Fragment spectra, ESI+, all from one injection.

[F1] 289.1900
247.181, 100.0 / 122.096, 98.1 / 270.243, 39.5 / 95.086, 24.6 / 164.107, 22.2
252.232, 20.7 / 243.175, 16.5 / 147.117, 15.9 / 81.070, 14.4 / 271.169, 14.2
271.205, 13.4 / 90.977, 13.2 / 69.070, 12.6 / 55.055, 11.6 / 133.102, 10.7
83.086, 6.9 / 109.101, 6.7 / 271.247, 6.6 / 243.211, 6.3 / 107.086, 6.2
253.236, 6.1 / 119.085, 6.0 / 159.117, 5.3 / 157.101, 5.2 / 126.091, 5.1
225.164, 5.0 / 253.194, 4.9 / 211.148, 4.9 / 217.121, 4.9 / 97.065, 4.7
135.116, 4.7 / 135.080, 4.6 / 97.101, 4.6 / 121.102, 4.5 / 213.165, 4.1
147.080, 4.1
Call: Tentative composition C17H25N2O2+. This scan alone may not settle the call. Elutes at 247 s.
Peaks:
  247.181: C15H23N2O+ loss of C2H2O
  213.165: C16H21+ loss of CH4N2O2
  211.148: C16H19+ loss of CH6N2O2
  164.107: C10H14NO+
  159.117: C12H15+
  157.101: C12H13+
  147.117: C11H15+
  147.080: C10H11O+
  135.116: C10H15+
  135.080: C9H11O+
  133.102: C10H13+
  126.091: C7H12NO+
  122.096: C8H12N+
  121.102: C9H13+
  119.085: C9H11+
  109.101: C8H13+
  107.086: C8H11+
  97.101: C7H13+
  97.065: C6H9O+
  95.086: C7H11+
  83.086: C6H11+
  81.070: C6H9+
  69.070: C5H9+
  55.055: C4H7+

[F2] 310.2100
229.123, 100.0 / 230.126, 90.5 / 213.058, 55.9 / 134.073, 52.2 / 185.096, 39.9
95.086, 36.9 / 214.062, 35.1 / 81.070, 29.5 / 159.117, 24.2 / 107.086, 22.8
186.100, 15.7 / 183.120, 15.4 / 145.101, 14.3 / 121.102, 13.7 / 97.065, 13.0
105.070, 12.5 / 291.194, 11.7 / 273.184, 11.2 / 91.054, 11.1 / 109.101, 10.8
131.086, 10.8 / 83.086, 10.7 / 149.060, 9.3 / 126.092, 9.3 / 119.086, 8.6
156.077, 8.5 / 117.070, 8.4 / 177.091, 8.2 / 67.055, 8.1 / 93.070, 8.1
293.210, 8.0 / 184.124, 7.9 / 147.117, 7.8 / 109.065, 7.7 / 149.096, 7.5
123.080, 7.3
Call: Low-mass fragments fit 109.101 C8H13+, 109.065 C7H9O+, 107.086 C8H11+, 105.070 C8H9+, 97.065 C6H9O+, 95.086 C7H11+, 93.070 C7H9+, 91.054 C7H7+, 83.086 C6H11+, 81.070 C6H9+, 67.055 C5H7+. Formula: undetermined. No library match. Elutes at 248 s.

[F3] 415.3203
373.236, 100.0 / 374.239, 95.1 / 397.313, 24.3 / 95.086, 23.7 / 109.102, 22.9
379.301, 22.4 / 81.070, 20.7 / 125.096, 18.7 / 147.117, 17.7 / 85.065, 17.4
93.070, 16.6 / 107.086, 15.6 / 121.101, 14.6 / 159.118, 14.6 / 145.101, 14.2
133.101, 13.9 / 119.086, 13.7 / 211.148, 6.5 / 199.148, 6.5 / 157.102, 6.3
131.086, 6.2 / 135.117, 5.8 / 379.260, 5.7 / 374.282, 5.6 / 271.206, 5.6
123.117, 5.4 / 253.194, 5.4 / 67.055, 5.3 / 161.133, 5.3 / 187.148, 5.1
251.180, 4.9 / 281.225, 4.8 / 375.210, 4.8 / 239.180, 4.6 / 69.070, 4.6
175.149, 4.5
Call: The ion is C27H43O3+. Class: Steroids and steroid derivatives. Elutes at 260 s.
Peaks:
  379.301: C27H39O+ loss of 2 H2O
  281.225: C21H29+
  271.206: C19H27O+
  253.194: C19H25+
  239.180: C18H23+
  211.148: C16H19+
  199.148: C15H19+
  187.148: C14H19+
  175.149: C13H19+
  161.133: C12H17+
  159.118: C12H15+
  157.102: C12H13+
  147.117: C11H15+
  145.101: C11H13+
  135.117: C10H15+
  133.101: C10H13+
  131.086: C10H11+
  125.096: C8H13O+
  123.117: C9H15+
  121.101: C9H13+
  119.086: C9H11+
  109.102: C8H13+
  107.086: C8H11+
  95.086: C7H11+
  93.070: C7H9+
  85.065: C5H9O+
  81.070: C6H9+
  69.070: C5H9+
  67.055: C5H7+

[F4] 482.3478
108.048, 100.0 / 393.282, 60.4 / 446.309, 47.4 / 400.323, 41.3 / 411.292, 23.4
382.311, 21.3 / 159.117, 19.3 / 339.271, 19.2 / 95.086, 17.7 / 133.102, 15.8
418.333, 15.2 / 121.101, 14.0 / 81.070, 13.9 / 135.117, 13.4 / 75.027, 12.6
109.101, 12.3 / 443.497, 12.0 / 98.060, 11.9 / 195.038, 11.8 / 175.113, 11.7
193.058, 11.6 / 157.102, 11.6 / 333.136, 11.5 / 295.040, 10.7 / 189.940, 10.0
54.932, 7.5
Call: Tentative composition C27H48NO6+. This ion alone may not settle the call. Elutes at 262 s.

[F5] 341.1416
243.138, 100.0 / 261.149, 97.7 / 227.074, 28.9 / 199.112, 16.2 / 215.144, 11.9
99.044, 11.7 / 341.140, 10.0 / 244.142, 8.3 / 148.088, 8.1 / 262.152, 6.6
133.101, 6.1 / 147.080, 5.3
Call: Tentative composition C17H25O5S+. This ion alone may not settle the call. Elutes at 264 s.
Peaks:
  341.140: C17H25O5S+ precursor
  261.149: C16H21O3+ loss of CH4O2S
  243.138: C16H19O2+ loss of CH6O3S
  227.074: C11H15O3S+
  215.144: C15H19O+
  199.112: C14H15O+
  147.080: C10H11O+
  133.101: C10H13+
  99.044: C5H7O2+

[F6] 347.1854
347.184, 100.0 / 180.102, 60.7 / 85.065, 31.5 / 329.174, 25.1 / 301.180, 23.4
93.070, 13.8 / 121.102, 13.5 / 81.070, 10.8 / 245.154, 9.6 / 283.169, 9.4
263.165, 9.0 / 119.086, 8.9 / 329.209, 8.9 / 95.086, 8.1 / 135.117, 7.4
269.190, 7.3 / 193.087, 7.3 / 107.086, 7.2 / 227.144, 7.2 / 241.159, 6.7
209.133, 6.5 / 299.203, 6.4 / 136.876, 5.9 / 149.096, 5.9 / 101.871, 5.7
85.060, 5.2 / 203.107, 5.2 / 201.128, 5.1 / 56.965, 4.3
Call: The ion is C20H27O5+. Elutes at 268 s.
Peaks:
  347.184: C20H27O5+ precursor
  329.174: C20H25O4+ loss of H2O
  301.180: C19H25O3+ loss of CH2O2
  283.169: C19H23O2+ loss of CH2O2 + H2O
  269.190: C19H25O+ loss of CH2O4
  263.165: C16H23O3+ loss of C4H4O2
  245.154: C16H21O2+
  241.159: C17H21O+
  227.144: C16H19O+
  209.133: C16H17+
  203.107: C13H15O2+
  201.128: C14H17O+
  193.087: C11H13O3+
  149.096: C10H13O+
  135.117: C10H15+
  121.102: C9H13+
  119.086: C9H11+
  107.086: C8H11+
  95.086: C7H11+
  93.070: C7H9+
  85.065: C5H9O+
  81.070: C6H9+

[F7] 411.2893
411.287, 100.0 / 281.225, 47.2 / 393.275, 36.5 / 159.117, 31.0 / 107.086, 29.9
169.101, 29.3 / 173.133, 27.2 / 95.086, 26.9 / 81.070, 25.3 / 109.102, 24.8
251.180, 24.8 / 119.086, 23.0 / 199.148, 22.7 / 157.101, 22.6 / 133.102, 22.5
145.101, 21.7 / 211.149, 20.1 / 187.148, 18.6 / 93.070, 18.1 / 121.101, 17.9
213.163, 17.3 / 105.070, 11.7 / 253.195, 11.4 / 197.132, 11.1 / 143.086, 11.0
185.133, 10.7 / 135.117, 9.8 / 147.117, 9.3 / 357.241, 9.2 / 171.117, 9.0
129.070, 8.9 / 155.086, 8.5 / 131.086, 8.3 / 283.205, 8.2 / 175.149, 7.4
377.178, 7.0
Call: Low-mass fragments fit 173.133 C13H17+, 171.117 C13H15+, 169.101 C13H13+, 159.117 C12H15+, 157.101 C12H13+, 155.086 C12H11+, 147.117 C11H15+, 145.101 C11H13+, 143.086 C11H11+, 135.117 C10H15+, 133.102 C10H13+, 131.086 C10H11+, 129.070 C10H9+, 121.101 C9H13+, 119.086 C9H11+, 109.102 C8H13+, 107.086 C8H11+, 105.070 C8H9+, 95.086 C7H11+, 93.070 C7H9+, 81.070 C6H9+. Formula: undetermined. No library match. Elutes at 271 s.

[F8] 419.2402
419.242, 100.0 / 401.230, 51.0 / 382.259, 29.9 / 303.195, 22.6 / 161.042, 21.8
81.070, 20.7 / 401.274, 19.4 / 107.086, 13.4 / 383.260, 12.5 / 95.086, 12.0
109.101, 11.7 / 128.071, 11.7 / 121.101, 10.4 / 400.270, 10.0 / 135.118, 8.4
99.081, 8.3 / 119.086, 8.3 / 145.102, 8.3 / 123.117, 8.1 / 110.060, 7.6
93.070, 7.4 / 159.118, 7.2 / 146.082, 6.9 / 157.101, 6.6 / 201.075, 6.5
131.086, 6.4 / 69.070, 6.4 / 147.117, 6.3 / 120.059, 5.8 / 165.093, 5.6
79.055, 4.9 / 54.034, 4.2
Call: Tentative composition C22H36NaO6+. Elutes at 272 s.
Peaks:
  419.242: C22H36NaO6+ precursor
  401.230: C22H34NaO5+ loss of H2O
  303.195: C19H27O3+
  161.042: C4H10NaO5+
  159.118: C12H15+
  157.101: C12H13+
  147.117: C11H15+
  145.102: C11H13+
  135.118: C10H15+
  131.086: C10H11+
  123.117: C9H15+
  121.101: C9H13+
  119.086: C9H11+
  109.101: C8H13+
  107.086: C8H11+
  99.081: C6H11O+
  95.086: C7H11+
  93.070: C7H9+
  81.070: C6H9+
  79.055: C6H7+
  69.070: C5H9+

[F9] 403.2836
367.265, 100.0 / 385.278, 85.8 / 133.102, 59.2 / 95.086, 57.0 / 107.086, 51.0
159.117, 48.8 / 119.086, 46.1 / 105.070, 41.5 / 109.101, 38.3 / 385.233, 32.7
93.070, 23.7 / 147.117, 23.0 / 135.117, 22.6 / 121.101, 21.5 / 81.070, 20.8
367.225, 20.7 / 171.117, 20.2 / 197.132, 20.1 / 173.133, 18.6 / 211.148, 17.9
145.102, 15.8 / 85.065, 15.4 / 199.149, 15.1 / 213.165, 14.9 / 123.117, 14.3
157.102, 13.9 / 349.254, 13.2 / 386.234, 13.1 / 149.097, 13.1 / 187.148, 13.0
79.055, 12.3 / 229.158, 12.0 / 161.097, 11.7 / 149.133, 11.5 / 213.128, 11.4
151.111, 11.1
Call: Low-mass fragments fit 173.133 C13H17+, 171.117 C13H15+, 159.117 C12H15+, 157.102 C12H13+, 149.133 C11H17+, 149.097 C10H13O+, 147.117 C11H15+, 145.102 C11H13+, 135.117 C10H15+, 133.102 C10H13+, 123.117 C9H15+, 121.101 C9H13+, 119.086 C9H11+, 109.101 C8H13+, 107.086 C8H11+, 105.070 C8H9+, 95.086 C7H11+, 93.070 C7H9+, 85.065 C5H9O+, 81.070 C6H9+, 79.055 C6H7+. Formula: undetermined. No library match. Elutes at 273 s.

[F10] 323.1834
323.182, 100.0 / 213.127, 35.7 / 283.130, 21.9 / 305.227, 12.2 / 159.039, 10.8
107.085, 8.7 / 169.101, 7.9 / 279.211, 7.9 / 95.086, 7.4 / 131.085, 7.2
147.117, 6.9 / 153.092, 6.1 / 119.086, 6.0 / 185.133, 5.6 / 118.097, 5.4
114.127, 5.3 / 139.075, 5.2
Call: Low-mass fragments fit 169.101 C13H13+, 147.117 C11H15+, 131.085 C10H11+, 119.086 C9H11+, 118.097 C4H12N3O+, 114.127 C7H16N+, 107.085 C8H11+, 95.086 C7H11+. Formula: undetermined. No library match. Elutes at 273 s.

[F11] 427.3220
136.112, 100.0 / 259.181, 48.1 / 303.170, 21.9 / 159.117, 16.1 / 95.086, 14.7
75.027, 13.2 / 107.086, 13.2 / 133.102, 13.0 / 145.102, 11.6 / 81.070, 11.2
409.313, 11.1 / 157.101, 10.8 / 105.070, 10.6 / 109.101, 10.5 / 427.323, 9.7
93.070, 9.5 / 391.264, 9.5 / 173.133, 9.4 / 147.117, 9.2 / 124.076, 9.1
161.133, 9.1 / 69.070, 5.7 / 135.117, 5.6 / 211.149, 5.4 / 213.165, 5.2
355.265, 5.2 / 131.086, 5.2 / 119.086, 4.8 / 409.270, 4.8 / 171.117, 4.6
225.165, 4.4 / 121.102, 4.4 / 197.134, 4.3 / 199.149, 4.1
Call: Losses from the precursor: H2O to 409.313. Low-mass fragments fit 173.133 C13H17+, 161.133 C12H17+, 159.117 C12H15+, 157.101 C12H13+, 147.117 C11H15+, 145.102 C11H13+, 136.112 C9H14N+, 135.117 C10H15+, 133.102 C10H13+, 131.086 C10H11+, 124.076 C7H10NO+, 109.101 C8H13+, 107.086 C8H11+, 105.070 C8H9+, 95.086 C7H11+, 93.070 C7H9+, 81.070 C6H9+, 69.070 C5H9+. Formula: undetermined. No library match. Elutes at 274 s.

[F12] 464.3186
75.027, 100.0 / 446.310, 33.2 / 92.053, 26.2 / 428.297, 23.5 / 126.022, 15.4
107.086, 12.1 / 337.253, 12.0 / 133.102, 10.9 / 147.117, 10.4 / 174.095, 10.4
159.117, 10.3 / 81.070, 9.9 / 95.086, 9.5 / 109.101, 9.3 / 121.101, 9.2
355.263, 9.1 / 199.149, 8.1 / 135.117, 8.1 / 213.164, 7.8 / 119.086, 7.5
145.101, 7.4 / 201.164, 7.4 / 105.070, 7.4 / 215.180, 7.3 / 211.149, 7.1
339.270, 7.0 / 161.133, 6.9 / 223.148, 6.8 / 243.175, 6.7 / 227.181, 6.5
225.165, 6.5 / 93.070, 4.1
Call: [M+H-H2O]+ of C27H47NO4S; best candidate, uncertain: CSCCNC(=O)CCC(C)C1CCC2C3C(O)CC4CC(O)CCC4(C)C3CC(O)C12C. Elutes at 275 s.
Peaks:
  446.310: C27H44NO2S+ loss of H2O
  428.297: C27H42NOS+ loss of 2 H2O
  355.263: C24H35O2+
  339.270: C24H35O+
  337.253: C24H33O+
  243.175: C17H23O+
  227.181: C17H23+
  225.165: C17H21+
  223.148: C17H19+
  215.180: C16H23+
  213.164: C16H21+
  211.149: C16H19+
  201.164: C15H21+
  199.149: C15H19+
  174.095: C8H16NOS+
  161.133: C12H17+
  159.117: C12H15+
  147.117: C11H15+
  145.101: C11H13+
  135.117: C10H15+
  133.102: C10H13+
  126.022: C2H8NO3S+
  121.101: C9H13+
  119.086: C9H11+
  109.101: C8H13+
  107.086: C8H11+
  105.070: C8H9+
  95.086: C7H11+
  93.070: C7H9+
  92.053: C3H10NS+
  81.070: C6H9+
  75.027: C3H7S+
Possible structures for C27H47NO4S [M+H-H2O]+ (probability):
  0.57 CSCCNC(=O)CCC(C)C1CCC2C3C(O)CC4CC(O)CCC4(C)C3CC(O)C12C
  0.09 CSCCNC(=O)CCC(C)C1CCC2C3C(O)C(O)C4CC(O)CCC4(C)C3CCC12C
  0.34 none of these

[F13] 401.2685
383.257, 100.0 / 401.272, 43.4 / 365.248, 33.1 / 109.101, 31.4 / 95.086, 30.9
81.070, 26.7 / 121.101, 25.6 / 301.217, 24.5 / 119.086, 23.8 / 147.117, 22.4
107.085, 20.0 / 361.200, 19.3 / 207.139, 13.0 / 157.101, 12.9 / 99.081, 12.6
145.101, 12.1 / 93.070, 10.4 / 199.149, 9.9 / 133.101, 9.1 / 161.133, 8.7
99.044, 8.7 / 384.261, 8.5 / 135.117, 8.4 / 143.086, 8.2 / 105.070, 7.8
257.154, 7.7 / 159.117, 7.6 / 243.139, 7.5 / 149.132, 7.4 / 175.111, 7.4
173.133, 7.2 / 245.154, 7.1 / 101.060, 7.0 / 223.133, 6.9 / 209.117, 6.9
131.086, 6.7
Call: The ion is C25H37O4+. Elutes at 282 s.
Peaks:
  401.272: C25H37O4+ precursor
  365.248: C25H33O2+ loss of 2 H2O
  301.217: C20H29O2+
  257.154: C17H21O2+
  245.154: C16H21O2+
  243.139: C16H19O2+
  223.133: C13H19O3+
  209.117: C12H17O3+
  199.149: C15H19+
  175.111: C12H15O+
  173.133: C13H17+
  161.133: C12H17+
  159.117: C12H15+
  157.101: C12H13+
  149.132: C11H17+
  147.117: C11H15+
  145.101: C11H13+
  143.086: C11H11+
  135.117: C10H15+
  133.101: C10H13+
  131.086: C10H11+
  121.101: C9H13+
  119.086: C9H11+
  109.101: C8H13+
  107.085: C8H11+
  105.070: C8H9+
  101.060: C5H9O2+
  99.081: C6H11O+
  99.044: C5H7O2+
  95.086: C7H11+
  93.070: C7H9+
  81.070: C6H9+

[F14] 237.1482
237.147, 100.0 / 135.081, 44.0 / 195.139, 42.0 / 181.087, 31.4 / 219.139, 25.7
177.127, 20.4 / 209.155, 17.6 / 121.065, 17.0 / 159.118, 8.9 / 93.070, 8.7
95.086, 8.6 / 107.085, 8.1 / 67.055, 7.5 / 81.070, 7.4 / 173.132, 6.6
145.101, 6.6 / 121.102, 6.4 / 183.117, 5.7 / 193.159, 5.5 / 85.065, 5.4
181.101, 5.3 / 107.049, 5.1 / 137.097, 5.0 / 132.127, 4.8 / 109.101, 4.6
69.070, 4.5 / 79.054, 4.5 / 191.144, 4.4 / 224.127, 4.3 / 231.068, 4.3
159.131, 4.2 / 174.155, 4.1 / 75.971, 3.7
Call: Losses from the precursor: CO to 209.155, C2H2O to 195.139, C2H4O2 to 177.127, CH2O2 + H2O to 173.132. Low-mass fragments fit 173.132 C13H17+, 159.118 C12H15+, 145.101 C11H13+, 137.097 C9H13O+, 135.081 C9H11O+, 121.102 C9H13+, 121.065 C8H9O+, 109.101 C8H13+, 107.085 C8H11+, 107.049 C7H7O+, 95.086 C7H11+, 93.070 C7H9+, 85.065 C5H9O+, 81.070 C6H9+, 79.054 C6H7+, 69.070 C5H9+, 67.055 C5H7+. Formula: undetermined. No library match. Elutes at 282 s.

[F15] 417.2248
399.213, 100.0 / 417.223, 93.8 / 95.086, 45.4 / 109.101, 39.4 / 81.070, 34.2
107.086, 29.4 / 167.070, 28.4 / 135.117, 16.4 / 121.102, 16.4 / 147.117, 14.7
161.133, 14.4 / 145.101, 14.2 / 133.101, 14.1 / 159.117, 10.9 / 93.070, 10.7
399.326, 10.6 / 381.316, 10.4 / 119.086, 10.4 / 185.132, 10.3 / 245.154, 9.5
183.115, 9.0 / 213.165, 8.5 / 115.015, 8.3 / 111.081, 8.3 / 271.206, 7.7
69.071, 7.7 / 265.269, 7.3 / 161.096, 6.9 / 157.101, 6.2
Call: Tentative composition C22H34NaO6+. This ion alone may not settle the call. Elutes at 283 s.
Peaks:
  417.223: C22H34NaO6+ precursor
  399.213: C22H32NaO5+ loss of H2O
  271.206: C19H27O+
  245.154: C16H21O2+
  213.165: C16H21+
  185.132: C14H17+
  167.070: C9H11O3+
  161.133: C12H17+
  161.096: C11H13O+
  159.117: C12H15+
  157.101: C12H13+
  147.117: C11H15+
  145.101: C11H13+
  135.117: C10H15+
  133.101: C10H13+
  121.102: C9H13+
  119.086: C9H11+
  115.015: C6H4NaO+
  111.081: C7H11O+
  109.101: C8H13+
  107.086: C8H11+
  95.086: C7H11+
  93.070: C7H9+
  81.070: C6H9+
  69.071: C5H9+

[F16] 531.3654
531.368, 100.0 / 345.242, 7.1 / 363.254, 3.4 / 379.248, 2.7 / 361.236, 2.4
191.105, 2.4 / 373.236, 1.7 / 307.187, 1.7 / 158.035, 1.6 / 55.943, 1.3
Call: Tentative composition C30H52NaO6+. Elutes at 285 s.
Peaks:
  531.368: C30H52NaO6+ precursor
  379.248: C22H35O5+
  373.236: C21H34NaO4+
  363.254: C22H35O4+
  361.236: C20H34NaO4+
  345.242: C22H33O3+
  191.105: C10H16NaO2+
Possible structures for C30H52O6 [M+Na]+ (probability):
  0.10 CC(C)=CCCC(C)(O)C1CCC(C)(C2CCC(C3(C)CCC(C4(C)CCC(C(C)(C)O)O4)O3)O2)O1
  0.90 none of these

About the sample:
Sample origin: Rattus norvegicus
Mass spectrometer: Q Exactive
Preparation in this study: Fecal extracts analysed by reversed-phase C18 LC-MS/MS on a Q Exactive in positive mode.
Material: feces
Setting: chronic disruption of rhythms
Treatment: prebiotic diet
Title: ONR Primary - Rat - fecal
